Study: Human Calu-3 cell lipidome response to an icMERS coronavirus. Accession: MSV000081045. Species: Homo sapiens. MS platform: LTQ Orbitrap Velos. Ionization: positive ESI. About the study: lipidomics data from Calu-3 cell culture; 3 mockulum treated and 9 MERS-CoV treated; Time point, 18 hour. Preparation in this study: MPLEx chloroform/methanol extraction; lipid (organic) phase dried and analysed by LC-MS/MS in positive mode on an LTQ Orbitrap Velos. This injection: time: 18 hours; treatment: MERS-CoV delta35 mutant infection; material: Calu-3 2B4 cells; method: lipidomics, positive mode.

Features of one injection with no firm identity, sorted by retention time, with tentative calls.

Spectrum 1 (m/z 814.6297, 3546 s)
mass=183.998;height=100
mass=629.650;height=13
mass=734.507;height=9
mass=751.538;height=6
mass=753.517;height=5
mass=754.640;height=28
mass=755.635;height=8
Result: Best ion formula, uncertain: C46H89NO8P+. This scan alone may not settle the call. Much of the strong signal is not assigned to this ion.

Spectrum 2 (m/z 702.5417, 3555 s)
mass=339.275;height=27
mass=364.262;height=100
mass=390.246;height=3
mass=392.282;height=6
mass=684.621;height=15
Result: Best ion formula, uncertain: C39H77NO7P+. Class: Glycerophospholipids.

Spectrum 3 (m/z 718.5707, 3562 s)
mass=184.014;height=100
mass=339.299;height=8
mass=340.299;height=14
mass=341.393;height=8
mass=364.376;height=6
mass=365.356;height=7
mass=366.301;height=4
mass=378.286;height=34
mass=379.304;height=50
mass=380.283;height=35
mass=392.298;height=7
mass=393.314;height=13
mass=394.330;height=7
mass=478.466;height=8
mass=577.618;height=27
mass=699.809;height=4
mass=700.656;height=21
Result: Best ion formula, uncertain: C40H81NO7P+. This scan alone may not settle the call.

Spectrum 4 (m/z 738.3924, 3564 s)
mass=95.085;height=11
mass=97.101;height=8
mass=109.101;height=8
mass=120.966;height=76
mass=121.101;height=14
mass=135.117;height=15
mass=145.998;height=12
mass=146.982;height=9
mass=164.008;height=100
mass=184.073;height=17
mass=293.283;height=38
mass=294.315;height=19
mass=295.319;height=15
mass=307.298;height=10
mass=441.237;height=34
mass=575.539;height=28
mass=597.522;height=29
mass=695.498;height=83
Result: Small ions: 135.117 C10H15+, 121.101 C9H13+, 109.101 C8H13+, 97.101 C7H13+, 95.085 C7H11+.

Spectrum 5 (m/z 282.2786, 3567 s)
mass=95.085;height=8 C7H11+
mass=97.101;height=12 C7H13+
mass=100.075;height=5 C5H10NO+
mass=109.101;height=7 C8H13+
mass=111.117;height=9 C8H15+
mass=114.091;height=10 C6H12NO+
mass=121.101;height=6 C9H13+
mass=128.107;height=8 C7H14NO+
mass=135.117;height=10 C10H15+
mass=139.112;height=5 C9H15O+
mass=142.123;height=6 C8H16NO+
mass=149.132;height=9 C11H17+
mass=156.138;height=5 C9H18NO+
mass=163.148;height=7
mass=177.164;height=5
mass=247.242;height=34 C18H31+ (H2O + NH3 lost)
mass=265.253;height=30 C18H33O+ (NH3 lost)
mass=282.279;height=100 precursor
Result: Tentatively the lipid FA 18:1 amide (C18H35NO, [M+H]+).

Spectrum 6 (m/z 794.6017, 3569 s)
mass=146.982;height=14
mass=164.008;height=4
mass=184.073;height=100 C5H15NO4P+
mass=589.556;height=18 C39H73O3+
mass=611.538;height=13 C41H71O3+
mass=653.548;height=6
mass=735.530;height=56 C43H76O7P+ (C3H9N lost)
mass=794.605;height=14 precursor
Result: Probably PC O-38:5, C46H84NO7P, as [M+H]+. This scan alone may not settle the call.

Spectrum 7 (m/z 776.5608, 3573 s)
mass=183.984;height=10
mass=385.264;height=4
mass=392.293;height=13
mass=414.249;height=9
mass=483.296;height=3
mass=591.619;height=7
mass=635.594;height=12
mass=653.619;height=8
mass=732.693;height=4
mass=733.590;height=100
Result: Best ion formula, uncertain: C45H79NO7P+. This scan alone may not settle the call.

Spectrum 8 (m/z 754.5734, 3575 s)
mass=363.361;height=29 C25H47O+
mass=364.308;height=14
mass=392.356;height=100
mass=613.682;height=5
mass=736.692;height=14
Result: The ion is C43H81NO7P+. Class: Glycerophospholipids. This scan alone may not settle the call.

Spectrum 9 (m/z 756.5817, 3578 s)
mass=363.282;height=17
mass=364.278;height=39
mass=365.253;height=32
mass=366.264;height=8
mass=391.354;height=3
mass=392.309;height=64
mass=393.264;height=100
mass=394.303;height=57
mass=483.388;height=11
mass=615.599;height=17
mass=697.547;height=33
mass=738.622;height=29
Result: Best ion formula, uncertain: C43H81NO7P+. The selected precursor is its M+2 isotope peak.

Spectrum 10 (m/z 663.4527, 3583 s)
mass=439.203;height=13 C26H32O4P+
mass=495.266;height=100 C30H40O4P+
mass=551.329;height=73 C34H48O4P+
mass=607.391;height=21 C38H56O4P+ (C4H8 lost)
Result: [M+H]+ of C42H63O4P; probably Tris(2,4-di-tert-butylphenyl)phosphate, CC(C)(C)c1ccc(OP(=O)(Oc2ccc(C(C)(C)C)cc2C(C)(C)C)Oc2ccc(C(C)(C)C)cc2C(C)(C)C)c(C(C)(C)C)c1 or a near isomer. Class: Organic phosphoric acids and derivatives.
Possible structures for C42H63O4P [M+H]+ (probability): Tris(2,4-di-tert-butylphenyl)phosphate, CC(C)(C)c1ccc(OP(=O)(Oc2ccc(C(C)(C)C)cc2C(C)(C)C)Oc2ccc(C(C)(C)C)cc2C(C)(C)C)c(C(C)(C)C)c1 0.40; tris(3,5-ditert-butylphenyl) phosphate, CC(C)(C)c1cc(OP(=O)(Oc2cc(C(C)(C)C)cc(C(C)(C)C)c2)Oc2cc(C(C)(C)C)cc(C(C)(C)C)c2)cc(C(C)(C)C)c1 0.04; not listed 0.56

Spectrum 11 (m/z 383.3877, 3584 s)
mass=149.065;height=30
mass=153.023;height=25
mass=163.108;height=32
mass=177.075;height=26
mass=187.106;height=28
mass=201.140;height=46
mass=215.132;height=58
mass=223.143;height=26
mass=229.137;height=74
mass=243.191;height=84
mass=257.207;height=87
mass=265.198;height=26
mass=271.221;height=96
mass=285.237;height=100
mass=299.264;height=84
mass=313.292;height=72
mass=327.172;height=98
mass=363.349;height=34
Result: Best ion formula, uncertain: C25H51O2+. This scan alone may not settle the call. Much of the strong signal is not assigned to this ion.

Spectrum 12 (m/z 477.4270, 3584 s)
mass=95.085;height=16 C7H11+
mass=97.101;height=10 C7H13+
mass=99.080;height=4 C6H11O+
mass=109.101;height=21 C8H13+
mass=111.117;height=6 C8H15+
mass=123.117;height=23 C9H15+
mass=137.132;height=8 C10H17+
mass=149.132;height=5 C11H17+
mass=151.147;height=4 C11H19+
mass=175.148;height=4 C13H19+
mass=240.941;height=4
mass=241.761;height=3
mass=419.428;height=5
mass=425.451;height=3
mass=427.432;height=6
mass=435.458;height=5
mass=448.818;height=4
mass=477.426;height=100 precursor
Result: Best ion formula, uncertain: C29H58NaO3+. This ion alone may not settle the call.

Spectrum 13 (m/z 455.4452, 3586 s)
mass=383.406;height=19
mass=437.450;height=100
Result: Best ion formula, uncertain: C29H59O3+. This scan alone may not settle the call. Much of the strong signal is not assigned to this ion.

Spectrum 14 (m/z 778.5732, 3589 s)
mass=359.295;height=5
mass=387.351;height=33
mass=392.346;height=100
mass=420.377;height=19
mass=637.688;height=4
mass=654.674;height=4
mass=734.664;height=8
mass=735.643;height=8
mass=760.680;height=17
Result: The ion is C45H81NO7P+. This scan alone may not settle the call.

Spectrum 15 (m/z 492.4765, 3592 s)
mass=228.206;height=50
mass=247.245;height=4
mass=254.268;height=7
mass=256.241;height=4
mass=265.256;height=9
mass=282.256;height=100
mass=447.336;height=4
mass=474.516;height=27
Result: The ion is C32H62NO2+. This scan alone may not settle the call.

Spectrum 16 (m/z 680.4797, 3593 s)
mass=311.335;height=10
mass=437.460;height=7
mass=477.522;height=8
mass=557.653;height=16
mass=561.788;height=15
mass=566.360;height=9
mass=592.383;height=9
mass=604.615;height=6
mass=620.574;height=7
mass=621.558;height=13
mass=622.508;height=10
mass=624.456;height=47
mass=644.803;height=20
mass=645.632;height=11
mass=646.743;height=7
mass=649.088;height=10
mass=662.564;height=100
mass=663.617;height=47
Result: Best ion formula, uncertain: C42H67NO4P+. This ion alone may not settle the call.

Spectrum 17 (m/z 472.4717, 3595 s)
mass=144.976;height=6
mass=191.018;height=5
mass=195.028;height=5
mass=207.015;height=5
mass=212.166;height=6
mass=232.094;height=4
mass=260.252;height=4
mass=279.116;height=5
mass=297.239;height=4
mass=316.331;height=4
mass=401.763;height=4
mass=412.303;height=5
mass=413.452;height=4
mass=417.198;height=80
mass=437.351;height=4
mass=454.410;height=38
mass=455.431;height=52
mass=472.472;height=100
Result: Best ion formula, uncertain: C29H62NO3+. This scan alone may not settle the call.

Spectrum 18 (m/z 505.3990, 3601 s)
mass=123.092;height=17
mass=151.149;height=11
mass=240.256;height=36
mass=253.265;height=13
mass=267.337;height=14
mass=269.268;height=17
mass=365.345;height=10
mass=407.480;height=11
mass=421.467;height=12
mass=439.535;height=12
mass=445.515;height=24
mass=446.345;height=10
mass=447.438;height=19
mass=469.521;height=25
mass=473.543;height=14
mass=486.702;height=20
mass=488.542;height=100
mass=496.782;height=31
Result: Best ion formula, uncertain: C30H53N2O4+. This scan alone may not settle the call.

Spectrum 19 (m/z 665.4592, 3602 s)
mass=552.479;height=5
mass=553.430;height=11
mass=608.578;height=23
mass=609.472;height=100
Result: Best ion formula, uncertain: C42H64O4P+. The selected precursor is its M+2 isotope peak.

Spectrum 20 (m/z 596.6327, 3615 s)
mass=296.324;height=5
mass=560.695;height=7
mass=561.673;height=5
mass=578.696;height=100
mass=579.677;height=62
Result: Best ion formula, uncertain: C39H82NO2+.

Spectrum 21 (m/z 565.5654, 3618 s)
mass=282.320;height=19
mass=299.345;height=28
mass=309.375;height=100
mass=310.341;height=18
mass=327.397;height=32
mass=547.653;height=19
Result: The ion is C36H73N2O2+. This scan alone may not settle the call. Much of the strong signal is not assigned to this ion.

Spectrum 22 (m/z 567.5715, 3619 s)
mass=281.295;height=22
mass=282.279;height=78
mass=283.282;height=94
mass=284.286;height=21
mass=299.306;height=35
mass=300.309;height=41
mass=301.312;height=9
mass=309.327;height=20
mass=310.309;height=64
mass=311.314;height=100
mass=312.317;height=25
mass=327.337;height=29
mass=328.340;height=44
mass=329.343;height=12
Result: The ion is C36H73N2O2+. The selected precursor is its M+2 isotope peak.

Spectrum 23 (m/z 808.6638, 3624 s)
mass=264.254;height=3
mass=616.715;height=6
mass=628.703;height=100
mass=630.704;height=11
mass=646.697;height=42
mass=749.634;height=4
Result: The ion is C48H90NO8+. This scan alone may not settle the call. Much of the strong signal is not assigned to this ion.

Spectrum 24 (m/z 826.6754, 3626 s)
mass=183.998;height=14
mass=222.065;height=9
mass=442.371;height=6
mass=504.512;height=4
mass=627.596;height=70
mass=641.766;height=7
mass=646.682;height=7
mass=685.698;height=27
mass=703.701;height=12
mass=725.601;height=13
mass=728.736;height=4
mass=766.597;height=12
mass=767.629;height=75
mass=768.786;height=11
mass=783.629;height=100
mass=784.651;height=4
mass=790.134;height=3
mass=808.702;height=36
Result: Best ion formula, uncertain: C48H92NO9+. This scan alone may not settle the call.

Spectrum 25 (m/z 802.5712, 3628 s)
mass=93.070;height=5 C7H9+
mass=95.085;height=7 C7H11+
mass=97.065;height=5 C6H9O+
mass=109.101;height=4 C8H13+
mass=120.966;height=49
mass=121.101;height=6 C9H13+
mass=125.000;height=5
mass=135.117;height=5 C10H15+
mass=145.998;height=6 C2H6NNaO3P+
mass=164.008;height=38 C2H8NNaO4P+
mass=176.992;height=8 C3H7NaO5P+
mass=184.073;height=100
mass=307.299;height=21 C21H39O+
mass=445.269;height=7
mass=491.253;height=17 C25H41NaO6P+
mass=661.552;height=10 C43H74NaO3+
mass=679.564;height=4
mass=759.529;height=7 C43H77NaO7P+ (C2H5N lost)
Result: Best ion formula, uncertain: C45H82NNaO7P+. Class: Glycerophospholipids.
